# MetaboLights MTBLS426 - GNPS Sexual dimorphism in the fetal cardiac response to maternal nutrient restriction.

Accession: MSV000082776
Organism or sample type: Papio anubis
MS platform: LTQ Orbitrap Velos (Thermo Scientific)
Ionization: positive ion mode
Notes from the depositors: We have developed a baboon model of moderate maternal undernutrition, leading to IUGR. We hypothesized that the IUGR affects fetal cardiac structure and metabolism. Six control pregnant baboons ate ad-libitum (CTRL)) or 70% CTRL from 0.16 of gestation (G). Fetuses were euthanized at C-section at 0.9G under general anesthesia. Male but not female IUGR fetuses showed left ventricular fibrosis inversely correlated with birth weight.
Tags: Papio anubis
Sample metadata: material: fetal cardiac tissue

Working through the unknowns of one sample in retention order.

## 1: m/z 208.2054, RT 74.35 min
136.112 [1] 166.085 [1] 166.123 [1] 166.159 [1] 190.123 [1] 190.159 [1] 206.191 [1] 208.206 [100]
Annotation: Tentative composition C14H26N+.

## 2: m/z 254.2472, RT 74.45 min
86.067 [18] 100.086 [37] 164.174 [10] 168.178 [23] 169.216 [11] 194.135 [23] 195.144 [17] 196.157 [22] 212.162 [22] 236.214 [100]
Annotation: Tentative composition C16H32NO+. Much of the strong signal is not assigned to this ion.

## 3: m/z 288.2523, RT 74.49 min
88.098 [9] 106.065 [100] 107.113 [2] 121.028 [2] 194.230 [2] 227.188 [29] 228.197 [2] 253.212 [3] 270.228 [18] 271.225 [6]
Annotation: Tentative composition C16H34NO3+.
Peak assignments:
  m/z 106.065 C7H8N+ (loss of C9H26O3)
Ranked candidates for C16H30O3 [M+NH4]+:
  11-Oxohexadecanoic acid, CCCCCC(=O)CCCCCCCCCC(=O)O: 13%
  8-Oxohexadecanoic acid, CCCCCCCCC(=O)CCCCCCC(=O)O: 12%
  13-oxohexadecanoic acid, CCCC(=O)CCCCCCCCCCCC(=O)O: 11%
  9-Oxohexadecanoic acid, CCCCCCCC(=O)CCCCCCCC(=O)O: 6%
  none of these: 58%

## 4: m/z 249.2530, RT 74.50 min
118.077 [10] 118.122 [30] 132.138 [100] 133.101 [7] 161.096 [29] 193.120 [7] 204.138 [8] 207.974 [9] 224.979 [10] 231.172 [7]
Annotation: Small ions: 132.138 C7H18NO+, 118.122 C6H16NO+. Formula: undetermined. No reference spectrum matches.

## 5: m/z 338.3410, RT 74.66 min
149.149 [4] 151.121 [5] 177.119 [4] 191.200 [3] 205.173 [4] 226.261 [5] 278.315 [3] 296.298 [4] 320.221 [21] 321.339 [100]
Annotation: Tentative composition C22H44NO+.

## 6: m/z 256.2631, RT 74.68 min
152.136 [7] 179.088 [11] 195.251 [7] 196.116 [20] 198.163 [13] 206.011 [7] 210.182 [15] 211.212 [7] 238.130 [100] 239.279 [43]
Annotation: Tentative composition C16H34NO+. Possibly formed in the source. Much of the strong signal is not assigned to this ion.

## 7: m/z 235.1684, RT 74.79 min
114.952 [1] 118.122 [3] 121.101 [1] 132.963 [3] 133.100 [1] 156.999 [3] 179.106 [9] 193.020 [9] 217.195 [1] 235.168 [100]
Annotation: Losses from the precursor: C4H8 to 179.106. Small ions: 133.100 C10H13+, 121.101 C9H13+. Formula: undetermined. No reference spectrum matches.

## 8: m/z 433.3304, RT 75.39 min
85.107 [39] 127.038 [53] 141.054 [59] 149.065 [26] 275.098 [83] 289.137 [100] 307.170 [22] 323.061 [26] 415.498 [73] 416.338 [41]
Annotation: Tentative composition C27H45O4+. Much of the strong signal is not assigned to this ion.

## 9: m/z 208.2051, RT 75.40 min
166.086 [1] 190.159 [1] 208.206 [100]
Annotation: Tentative composition C14H26N+.

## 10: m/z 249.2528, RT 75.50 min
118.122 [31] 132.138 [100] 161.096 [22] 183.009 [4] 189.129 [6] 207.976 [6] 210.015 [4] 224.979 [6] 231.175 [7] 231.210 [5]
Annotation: Small ions: 132.138 C7H18NO+, 118.122 C6H16NO+. Formula: undetermined. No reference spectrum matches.

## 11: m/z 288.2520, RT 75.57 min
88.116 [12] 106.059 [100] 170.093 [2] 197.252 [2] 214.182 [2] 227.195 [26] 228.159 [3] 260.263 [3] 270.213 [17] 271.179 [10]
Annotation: Composition C16H34NO3+; not identified further. This scan alone may not settle the call. Much of the strong signal is not assigned to this ion.

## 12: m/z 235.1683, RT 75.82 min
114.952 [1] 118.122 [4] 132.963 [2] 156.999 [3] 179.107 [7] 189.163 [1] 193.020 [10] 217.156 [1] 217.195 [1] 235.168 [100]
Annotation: Losses from the precursor: C4H8 to 179.107. Formula: undetermined. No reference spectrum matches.

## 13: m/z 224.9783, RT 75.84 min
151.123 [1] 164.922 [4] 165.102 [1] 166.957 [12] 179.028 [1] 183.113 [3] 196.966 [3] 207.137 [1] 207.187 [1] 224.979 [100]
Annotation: Formula: undetermined. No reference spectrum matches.

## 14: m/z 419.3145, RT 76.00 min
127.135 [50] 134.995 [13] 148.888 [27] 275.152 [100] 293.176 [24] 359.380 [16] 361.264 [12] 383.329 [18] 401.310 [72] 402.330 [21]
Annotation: Tentative composition C26H43O4+. Much of the strong signal is not assigned to this ion.

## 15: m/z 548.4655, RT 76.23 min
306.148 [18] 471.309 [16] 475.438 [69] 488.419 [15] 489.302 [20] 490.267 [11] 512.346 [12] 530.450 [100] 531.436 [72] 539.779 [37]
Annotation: Tentative composition C34H62NO4+.

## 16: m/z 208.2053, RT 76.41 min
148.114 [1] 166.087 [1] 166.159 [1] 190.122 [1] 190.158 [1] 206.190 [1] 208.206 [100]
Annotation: Tentative composition C14H26N+.

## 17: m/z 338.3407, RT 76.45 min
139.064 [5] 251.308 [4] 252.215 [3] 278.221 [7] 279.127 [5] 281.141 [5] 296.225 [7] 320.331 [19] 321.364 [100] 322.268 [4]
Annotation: Composition C22H44NO+; not identified further. This scan alone may not settle the call. Much of the strong signal is not assigned to this ion.

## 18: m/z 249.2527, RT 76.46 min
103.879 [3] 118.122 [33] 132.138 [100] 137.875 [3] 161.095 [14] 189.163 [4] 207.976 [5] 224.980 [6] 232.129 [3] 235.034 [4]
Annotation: Small ions: 132.138 C7H18NO+, 118.122 C6H16NO+. Formula: undetermined. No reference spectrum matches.

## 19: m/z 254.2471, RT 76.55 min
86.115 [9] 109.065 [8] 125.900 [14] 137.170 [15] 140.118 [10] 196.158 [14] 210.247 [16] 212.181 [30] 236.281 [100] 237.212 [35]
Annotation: Formula: undetermined. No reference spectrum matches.

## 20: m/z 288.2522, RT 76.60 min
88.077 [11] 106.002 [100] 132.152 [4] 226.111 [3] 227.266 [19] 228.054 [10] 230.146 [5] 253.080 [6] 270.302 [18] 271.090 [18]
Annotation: Tentative composition C16H34NO3+. Much of the strong signal is not assigned to this ion.

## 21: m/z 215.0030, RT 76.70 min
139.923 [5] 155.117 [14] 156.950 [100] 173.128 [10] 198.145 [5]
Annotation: Likely inorganic or metal-containing ion.

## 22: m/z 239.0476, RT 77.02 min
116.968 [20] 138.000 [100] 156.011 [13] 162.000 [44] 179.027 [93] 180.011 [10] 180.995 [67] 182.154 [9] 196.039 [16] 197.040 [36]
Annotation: Losses from the precursor: C2H4O2 to 179.027. Formula candidates: C10H11N2O3S+ 0.54. Top candidate: [M+H]+ of C10H10N2O3S. If C10H11N2O3S+: assigned ions: 180.995 C8H5O3S+, 180.011 C8H6NO2S+, 179.027 C8H7N2OS+, 156.011 C6H6NO2S+, 138.000 C6H4NOS+. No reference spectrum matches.

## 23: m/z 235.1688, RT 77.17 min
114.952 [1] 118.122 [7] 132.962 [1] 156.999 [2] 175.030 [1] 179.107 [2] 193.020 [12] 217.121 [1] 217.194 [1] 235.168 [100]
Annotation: Tentative composition C15H23O2+. The call may need more than this one scan.

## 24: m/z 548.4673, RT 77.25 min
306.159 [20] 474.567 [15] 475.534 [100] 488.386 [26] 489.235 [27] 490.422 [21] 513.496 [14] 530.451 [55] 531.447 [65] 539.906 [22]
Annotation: Tentative composition C34H62NO4+.

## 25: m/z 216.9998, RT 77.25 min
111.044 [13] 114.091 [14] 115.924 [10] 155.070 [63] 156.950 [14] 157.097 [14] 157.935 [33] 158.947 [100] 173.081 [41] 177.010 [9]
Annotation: Formula: undetermined. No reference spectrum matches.

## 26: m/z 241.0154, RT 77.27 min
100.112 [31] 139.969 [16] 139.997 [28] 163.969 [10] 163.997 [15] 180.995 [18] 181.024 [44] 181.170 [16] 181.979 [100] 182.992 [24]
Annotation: Reads as calcium adduct ion (CaC4H13N2O5S+).

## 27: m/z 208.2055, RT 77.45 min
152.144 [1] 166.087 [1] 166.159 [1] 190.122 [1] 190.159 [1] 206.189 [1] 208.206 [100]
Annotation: Tentative composition C14H26N+.

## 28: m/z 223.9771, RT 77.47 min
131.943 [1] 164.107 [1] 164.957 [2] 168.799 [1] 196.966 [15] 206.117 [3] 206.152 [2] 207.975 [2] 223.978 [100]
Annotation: Likely inorganic or metal-containing ion.

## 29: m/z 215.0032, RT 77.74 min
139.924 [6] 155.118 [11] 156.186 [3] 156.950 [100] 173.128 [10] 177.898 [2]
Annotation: Likely inorganic or metal-containing ion.

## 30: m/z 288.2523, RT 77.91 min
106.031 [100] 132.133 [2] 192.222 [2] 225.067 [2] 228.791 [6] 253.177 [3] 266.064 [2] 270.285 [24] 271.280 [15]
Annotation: Tentative composition C16H34NO3+. Much of the strong signal is not assigned to this ion.

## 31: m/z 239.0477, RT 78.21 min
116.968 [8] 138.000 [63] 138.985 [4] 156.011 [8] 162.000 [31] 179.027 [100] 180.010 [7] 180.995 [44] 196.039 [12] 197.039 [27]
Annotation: Losses from the precursor: C2H4O2 to 179.027. Formula candidates: C10H11N2O3S+ 0.88. Top candidate: [M+H]+ of C10H10N2O3S. If C10H11N2O3S+: fragments: 180.995 C8H5O3S+, 180.010 C8H6NO2S+, 179.027 C8H7N2OS+, 156.011 C6H6NO2S+, 138.000 C6H4NOS+. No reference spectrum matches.

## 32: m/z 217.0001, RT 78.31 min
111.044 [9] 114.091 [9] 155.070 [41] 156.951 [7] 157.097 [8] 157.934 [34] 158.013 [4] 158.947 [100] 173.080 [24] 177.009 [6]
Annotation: Formula: undetermined. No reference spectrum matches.

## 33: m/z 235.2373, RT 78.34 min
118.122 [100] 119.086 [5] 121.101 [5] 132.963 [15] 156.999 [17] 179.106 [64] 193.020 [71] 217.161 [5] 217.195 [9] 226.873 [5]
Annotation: Tentative composition C12H31N2O2+. The call may need more than this one scan.

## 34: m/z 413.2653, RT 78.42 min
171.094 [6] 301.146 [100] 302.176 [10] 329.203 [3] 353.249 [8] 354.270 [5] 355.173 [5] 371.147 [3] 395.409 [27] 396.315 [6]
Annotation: Tentative composition C24H38NaO4+. Much of the strong signal is not assigned to this ion.
